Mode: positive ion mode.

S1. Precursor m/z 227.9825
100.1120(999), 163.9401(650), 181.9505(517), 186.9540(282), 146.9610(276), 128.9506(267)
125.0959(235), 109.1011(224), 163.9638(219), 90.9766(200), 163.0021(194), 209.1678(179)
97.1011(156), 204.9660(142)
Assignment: Probably not a sample metabolite as such: iron adduct ion, FeC6H8N2O4+. Confidence 0.81. Observed at 3.3 min.

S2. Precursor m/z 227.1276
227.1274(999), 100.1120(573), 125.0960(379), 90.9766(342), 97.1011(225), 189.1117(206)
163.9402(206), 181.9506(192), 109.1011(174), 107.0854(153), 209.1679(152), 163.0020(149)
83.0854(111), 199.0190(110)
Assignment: The ion is C12H19O4+. A better scan would help confirm this. Observed at 3.4 min.

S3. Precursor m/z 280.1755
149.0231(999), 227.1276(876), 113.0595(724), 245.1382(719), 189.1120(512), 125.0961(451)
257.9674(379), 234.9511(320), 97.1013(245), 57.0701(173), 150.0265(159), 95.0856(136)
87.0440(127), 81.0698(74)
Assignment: The ion is C12H26NO6+. Confidence 1.00. Observed at 3.4 min.
Annotated peaks: 57.0701 C4H9+; 81.0698 C6H9+; 87.0440 C4H7O2+; 95.0856 C7H11+; 97.1013 C7H13+; 113.0595 C6H9O2+; 125.0961 C8H13O+; 189.1120 C9H17O4+ (C3H9NO2 lost); 227.1276 C12H19O4+ (2 H2O + NH3 lost); 245.1382 C12H21O5+ (H2O + NH3 lost)

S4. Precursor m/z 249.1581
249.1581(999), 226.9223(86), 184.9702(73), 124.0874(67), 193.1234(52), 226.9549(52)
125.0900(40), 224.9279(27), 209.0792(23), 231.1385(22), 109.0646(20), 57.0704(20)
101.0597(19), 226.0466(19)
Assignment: Small ions: 109.0646 C7H9O+, 101.0597 C5H9O2+. Observed at 3.4 min.

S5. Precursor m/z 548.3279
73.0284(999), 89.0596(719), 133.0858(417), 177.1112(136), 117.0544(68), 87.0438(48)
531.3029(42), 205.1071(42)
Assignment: C23H50NO13+; most likely C23H46O13 as [M+NH4]+. No structure assigned. Confidence 0.88. Observed at 3.4 min.
Structure candidates for C23H46O13 [M+NH4]+, most likely first: O=COCCOCCOCCOCCOCCOCCOCCOCCOCCOCCOCCO (in silico) 0.20; something else 0.80
Annotated peaks: 73.0284 C3H5O2+; 87.0438 C4H7O2+; 89.0596 C4H9O2+; 117.0544 C5H9O3+; 133.0858 C6H13O3+; 177.1112 C8H17O4+; 205.1071 C9H17O5+

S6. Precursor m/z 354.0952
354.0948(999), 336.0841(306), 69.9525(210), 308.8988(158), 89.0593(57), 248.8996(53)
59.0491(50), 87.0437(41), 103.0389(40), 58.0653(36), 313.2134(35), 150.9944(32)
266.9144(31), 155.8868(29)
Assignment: Mass differences fit H2O to 336.0841. Small ions: 103.0389 C4H7O3+, 89.0593 C4H9O2+, 87.0437 C4H7O2+, 59.0491 C3H7O+, 58.0653 C3H8N+. Observed at 3.5 min.

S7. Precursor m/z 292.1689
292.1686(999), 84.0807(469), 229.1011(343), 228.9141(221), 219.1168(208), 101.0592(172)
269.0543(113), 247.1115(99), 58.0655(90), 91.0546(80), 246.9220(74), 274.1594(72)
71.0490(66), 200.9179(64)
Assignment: C20H22NO+; most likely C20H21NO as [M+H]+. No structure assigned. Confidence 0.86. Observed at 3.9 min.
Structure candidates for C20H21NO [M+H]+, most likely first: CN(C)CCC=C1c2ccccc2C2OC2c2ccccc21 0.22; CN(C)CCC=C1c2ccccc2CC(=O)c2ccccc21 (in silico) 0.06; CN(C)CC1CC2=C(O1)c1ccccc1Cc1ccccc12 0.03; something else 0.69
Annotated peaks: 58.0655 C3H8N+; 71.0490 C4H7O+; 84.0807 C5H10N+; 91.0546 C7H7+; 219.1168 C17H15+ (C3H7NO lost); 229.1011 C18H13+ (C2H9NO lost); 247.1115 C18H15O+ (C2H7N lost); 274.1594 C20H20N+ (H2O lost); 292.1686 precursor

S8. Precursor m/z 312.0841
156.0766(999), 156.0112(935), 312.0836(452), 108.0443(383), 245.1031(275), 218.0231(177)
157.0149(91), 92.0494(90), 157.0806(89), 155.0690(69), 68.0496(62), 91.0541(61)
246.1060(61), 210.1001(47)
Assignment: Tentatively Sulfadimethoxine, COc1cc(NS(=O)(=O)c2ccc(N)cc2)nc(OC)n1 or a related isomer (C12H14N4O4S, [M+H]+). The selected precursor is its M+1 isotope peak. Confidence 0.55. Observed at 4.0 min.

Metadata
Instrument: Q Exactive
This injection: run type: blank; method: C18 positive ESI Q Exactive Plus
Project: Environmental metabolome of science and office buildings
Tags: built environment
